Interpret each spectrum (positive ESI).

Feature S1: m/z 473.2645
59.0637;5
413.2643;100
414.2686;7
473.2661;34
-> Formula candidates: C23H41N2O6S+ (score 0.13, explains 83%). Elutes at 213 s.

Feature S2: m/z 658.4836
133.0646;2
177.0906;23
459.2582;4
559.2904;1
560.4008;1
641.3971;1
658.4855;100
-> Formula candidates: C36H68NO9+ (score 0.43, explains 76%). Elutes at 227 s.

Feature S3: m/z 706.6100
161.1355;2
336.2225;2
367.3333;9
369.3394;2
369.3639;2
370.3552;2
385.3457;23 = C27H45O+
629.5328;3 = C44H69O2+ (loss of C3H11NO)
671.5894;4
706.6000;100
-> Tentative composition C47H80NO3+. Estimated probability 0.83. Elutes at 521 s.

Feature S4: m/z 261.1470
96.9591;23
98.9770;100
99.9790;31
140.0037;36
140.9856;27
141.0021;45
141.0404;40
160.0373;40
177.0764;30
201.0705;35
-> No confident match or formula. Elutes at 232 s.

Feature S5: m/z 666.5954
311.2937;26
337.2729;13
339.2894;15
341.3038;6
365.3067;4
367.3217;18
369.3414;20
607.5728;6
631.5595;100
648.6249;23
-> Tentative composition C41H80NO5+. A better scan would help confirm this. Elutes at 511 s.

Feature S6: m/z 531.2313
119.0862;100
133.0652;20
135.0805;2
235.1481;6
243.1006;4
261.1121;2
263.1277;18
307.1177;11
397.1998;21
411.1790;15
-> Small ions: 119.0862 C9H11+. Formula candidates: C25H40O10P+ (score 0.12, explains 100%). Elutes at 180 s.

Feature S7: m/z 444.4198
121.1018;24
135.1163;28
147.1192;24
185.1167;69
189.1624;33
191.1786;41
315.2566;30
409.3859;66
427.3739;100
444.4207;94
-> Precursor loses H2O + NH3 to 409.3859. Small ions: 121.1018 C9H13+. Elutes at 403 s.

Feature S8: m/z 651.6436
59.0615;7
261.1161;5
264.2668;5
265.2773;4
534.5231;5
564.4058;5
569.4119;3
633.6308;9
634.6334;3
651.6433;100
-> Small ions: 59.0615 C2H7N2+. Elutes at 493 s.

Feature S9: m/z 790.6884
491.4075;7 = C31H55O4+
493.4211;11
495.4360;8
517.4232;12 = C33H57O4+
523.4682;6
545.4526;7 = C35H61O4+
573.4838;4 = C37H65O4+
575.4993;17
603.5361;5 = C39H71O4+
790.6865;100 = C49H92NO6+ (precursor)
-> The ion is C49H92NO6+. Class: Glycerolipids. Estimated probability 1.00. Elutes at 580 s.

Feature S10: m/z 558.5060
285.2394;15
313.2725;13 = C19H37O3+
372.2267;2
523.4696;100 = C33H63O4+ (loss of H2O + NH3)
541.3984;7
541.4769;3
558.5088;12 = C33H68NO5+ (precursor)
-> Tentative composition C33H68NO5+. Elutes at 442 s.

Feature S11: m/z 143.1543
59.0630;21
60.0463;3
83.0482;9
84.0817;17 = C5H10N+ (loss of C3H9N)
101.0384;2
101.1081;33 = C5H13N2+ (loss of C3H6)
102.0928;8
125.0642;2
125.1111;4
143.1536;100 = C8H19N2+ (precursor)
-> Ion C8H19N2+, likely [M+H]+ of C8H18N2; structure open. Class: Organonitrogen compounds. Estimated probability 0.86. Elutes at 457 s.
Candidates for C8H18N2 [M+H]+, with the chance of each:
- N,N'-di(propan-2-yl)ethene-1,2-diamine, CC(C)NC=CNC(C)C (6%)
- N,N'-di(propan-2-yl)ethanimidamide, CC(=NC(C)C)NC(C)C (6%)
- none of these (88%)

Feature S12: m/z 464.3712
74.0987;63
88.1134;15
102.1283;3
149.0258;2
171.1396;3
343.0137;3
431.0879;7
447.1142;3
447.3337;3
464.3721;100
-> Tentative composition C28H50NO4+. A better scan would help confirm this. Elutes at 677 s.

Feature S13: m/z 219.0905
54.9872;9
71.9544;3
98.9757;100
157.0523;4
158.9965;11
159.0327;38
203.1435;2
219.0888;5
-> Likely metal adduct ion. Estimated probability 0.71. Elutes at 201 s.

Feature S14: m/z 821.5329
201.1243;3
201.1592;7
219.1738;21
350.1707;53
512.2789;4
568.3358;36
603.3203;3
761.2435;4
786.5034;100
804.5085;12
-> Precursor loses NH3 to 804.5085, H2O + NH3 to 786.5034. Elutes at 275 s.

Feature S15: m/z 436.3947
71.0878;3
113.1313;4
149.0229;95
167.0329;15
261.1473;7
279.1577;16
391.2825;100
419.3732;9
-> Ion C24H54NO5+, likely [M+NH4]+ of C24H50O5; structure open. Elutes at 218 s.

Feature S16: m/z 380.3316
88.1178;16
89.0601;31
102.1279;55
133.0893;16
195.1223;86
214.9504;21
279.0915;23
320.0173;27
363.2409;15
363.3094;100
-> Precursor loses NH3 to 363.3094. Small ions: 102.1279 C6H16N+, 89.0601 C4H9O2+. Elutes at 176 s.

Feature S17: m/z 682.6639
282.2807;3 = C18H36NO+
300.2917;2 = C18H38NO2+
383.3149;3
409.3286;6
577.5159;6
646.6534;4 = C43H84NO2+ (loss of 2 H2O)
664.6561;42 = C43H86NO3+ (loss of H2O)
665.4565;3
672.6288;3
682.6674;100 = C43H88NO4+ (precursor)
-> Tentatively the lipid Cer 43:0;O3 (C43H87NO4, [M+H]+). Estimated probability 0.54. Elutes at 531 s.

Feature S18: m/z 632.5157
243.2076;4
259.2045;3 = C18H27O+
261.2214;8 = C18H29O+
335.2583;31 = C21H35O3+
337.2732;54 = C21H37O3+
339.2944;4
523.4479;7 = C36H59O2+
597.4833;69
615.4971;64 = C39H67O5+ (loss of NH3)
632.5222;100 = C39H70NO5+ (precursor)
-> The ion is C39H70NO5+. Class: Glycerolipids. Estimated probability 1.00. Elutes at 416 s.

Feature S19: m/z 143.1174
59.0636;42
82.9987;3
83.0481;8 = C5H7O+ (loss of C2H8N2)
84.0829;25
85.0580;2
101.0801;2
101.1082;55 = C5H13N2+ (loss of C2H2O)
102.0914;10 = C5H12NO+ (loss of C2H3N)
125.1085;6 = C7H13N2+ (loss of H2O)
143.1186;100 = C7H15N2O+ (precursor)
-> Ion C7H15N2O+, likely [M+H]+ of C7H14N2O; structure open. Estimated probability 0.82. Elutes at 217 s.

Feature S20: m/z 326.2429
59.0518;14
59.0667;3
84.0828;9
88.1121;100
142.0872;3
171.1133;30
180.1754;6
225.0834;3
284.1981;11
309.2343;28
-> Precursor loses C3H6 to 284.1981. Small ions: 88.1121 C5H14N+. Formula candidates: C15H37NO4P+ (score 0.25, explains 46%); C17H32N3O3+ (score 0.17, explains 63%). Elutes at 217 s.

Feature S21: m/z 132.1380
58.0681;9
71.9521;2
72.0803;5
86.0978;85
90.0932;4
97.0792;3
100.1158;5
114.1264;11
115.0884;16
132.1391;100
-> Tentative composition C7H18NO+. The call may need more than this one scan. Elutes at 212 s.

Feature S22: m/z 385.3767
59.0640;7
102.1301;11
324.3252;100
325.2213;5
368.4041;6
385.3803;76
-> Formula candidates: C23H49N2O2+ (score 0.32, explains 41%). Elutes at 179 s.

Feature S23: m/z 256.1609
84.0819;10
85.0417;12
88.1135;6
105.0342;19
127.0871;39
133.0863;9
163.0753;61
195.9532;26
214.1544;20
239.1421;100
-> Unknown. Elutes at 720 s.

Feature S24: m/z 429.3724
88.1133;4
102.1273;2
149.0990;2
163.1107;5 = C11H15O+
165.0907;18 = C10H13O2+
191.1100;2
205.1245;3
219.1349;2
317.2508;2
429.3717;100 = C29H49O2+ (precursor)
-> Tentative composition C29H49O2+. Estimated probability 0.54. Elutes at 523 s.

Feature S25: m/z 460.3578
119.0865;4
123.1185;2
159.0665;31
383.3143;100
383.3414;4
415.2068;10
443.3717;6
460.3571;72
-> Formula candidates: C25H50NO6+ (score 0.20, explains 73%). Elutes at 281 s.

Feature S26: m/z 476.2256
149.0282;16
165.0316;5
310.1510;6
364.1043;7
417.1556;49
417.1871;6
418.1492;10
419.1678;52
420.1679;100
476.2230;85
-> Precursor loses C4H8 to 420.1679, C3H9N to 417.1556. Elutes at 279 s.

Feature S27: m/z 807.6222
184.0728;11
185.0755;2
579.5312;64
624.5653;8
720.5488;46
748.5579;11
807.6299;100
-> The ion is C45H89N2NaO6P+. Elutes at 435 s.

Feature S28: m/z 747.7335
184.0734;4
262.2514;6 = C18H32N+
264.2702;14 = C18H34N+
282.2773;4
369.3507;4 = C27H45+
370.3462;3
612.6150;7
630.6158;100 = C42H80NO2+
648.6253;44 = C42H82NO3+ (loss of C6H13N)
747.7314;27 = C48H95N2O3+ (precursor)
-> Tentatively the lipid Cer 48:3;O2 (C48H91NO3, [M+NH4]+). Estimated probability 0.63. Elutes at 509 s.

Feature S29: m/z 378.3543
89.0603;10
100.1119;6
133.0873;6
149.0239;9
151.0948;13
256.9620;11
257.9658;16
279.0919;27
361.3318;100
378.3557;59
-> Precursor loses NH3 to 361.3318. Small ions: 100.1119 C6H14N+, 89.0603 C4H9O2+. Elutes at 197 s.

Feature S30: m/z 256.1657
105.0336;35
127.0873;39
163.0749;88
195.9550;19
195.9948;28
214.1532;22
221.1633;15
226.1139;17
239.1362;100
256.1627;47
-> Small ions: 127.0873 C6H11N2O+. Elutes at 306 s.

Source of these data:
Species: Rattus norvegicus
Method: RP LC-QTOF
Treatment: untrained control
Material: plasma
Time: 14 week of age
Strain: high capacity runner (HCR)
Sex: Male
Title: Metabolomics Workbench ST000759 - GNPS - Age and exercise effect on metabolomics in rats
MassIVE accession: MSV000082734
